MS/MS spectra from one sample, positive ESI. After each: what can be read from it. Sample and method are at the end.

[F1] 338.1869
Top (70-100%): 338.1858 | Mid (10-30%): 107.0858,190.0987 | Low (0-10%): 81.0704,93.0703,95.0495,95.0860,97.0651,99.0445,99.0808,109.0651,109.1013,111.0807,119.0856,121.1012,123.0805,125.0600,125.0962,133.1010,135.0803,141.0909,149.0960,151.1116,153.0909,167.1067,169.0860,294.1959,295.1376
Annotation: Fragments with one fitting formula: 125.0600 C7H9O2+, 119.0856 C9H11+, 111.0807 C7H11O+, 109.1013 C8H13+, 109.0651 C7H9O+, 107.0858 C8H11+, 99.0808 C6H11O+, 99.0445 C5H7O2+, 97.0651 C6H9O+, 95.0860 C7H11+, 95.0495 C6H7O+, 93.0703 C7H9+, 81.0704 C6H9+. Candidate ion formulas, none certain: C20H24N3O2+ (91% of fragment height). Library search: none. Retention 243 s.

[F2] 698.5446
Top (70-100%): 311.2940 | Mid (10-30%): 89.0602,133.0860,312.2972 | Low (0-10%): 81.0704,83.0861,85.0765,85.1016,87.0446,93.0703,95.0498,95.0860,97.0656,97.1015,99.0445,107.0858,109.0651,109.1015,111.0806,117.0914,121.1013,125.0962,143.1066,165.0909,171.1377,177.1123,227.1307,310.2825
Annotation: Tentatively CCCCCCCCCCCCCCCCCC(=O)OCCOCCOCCOCCOCCOCCOCCOCCOCCO or a related isomer (C36H72O11, [M+NH4]+). Likely class: Fatty Acyls. Retention 356 s.
Chance of each structure for C36H72O11 [M+NH4]+: 0.70 CCCCCCCCCCCCCCCCCC(=O)OCCOCCOCCOCCOCCOCCOCCOCCOCCO | 0.30 not listed
Peak assignments: 311.2940: C20H39O2+ | 177.1123: C8H17O4+ | 171.1377: C10H19O2+ | 109.1015: C8H13+ | 97.1015: C7H13+ | 95.0860: C7H11+ | 89.0602: C4H9O2+ | 85.1016: C6H13+ | 81.0704: C6H9+

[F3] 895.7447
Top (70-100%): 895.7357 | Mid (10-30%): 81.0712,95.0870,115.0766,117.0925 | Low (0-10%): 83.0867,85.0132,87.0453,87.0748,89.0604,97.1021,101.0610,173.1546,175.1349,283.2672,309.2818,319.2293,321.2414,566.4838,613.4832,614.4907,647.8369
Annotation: Fragments with one fitting formula: 97.1021 C7H13+, 89.0604 C4H9O2+. Possible markers: 89.0604 (polyethylene glycol unit). No formula scored well. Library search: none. Retention 433 s.

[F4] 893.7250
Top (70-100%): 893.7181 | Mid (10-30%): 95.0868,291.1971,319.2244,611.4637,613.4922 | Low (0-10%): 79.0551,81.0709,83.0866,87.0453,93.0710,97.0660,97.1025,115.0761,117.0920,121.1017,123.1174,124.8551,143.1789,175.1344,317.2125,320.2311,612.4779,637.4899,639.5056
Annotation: Fragments with one fitting formula: 143.1789 C10H23+, 123.1174 C9H15+, 115.0761 C6H11O2+. No formula scored well. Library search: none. Retention 448 s.

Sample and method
Listed for the study as a whole: Homo sapiens, environmental samples
Acquired on: Orbitrap (Q-Exactive)
Preparation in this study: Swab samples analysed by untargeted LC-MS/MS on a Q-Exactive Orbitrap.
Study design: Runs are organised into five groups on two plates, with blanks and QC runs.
This injection: material: swab
Repository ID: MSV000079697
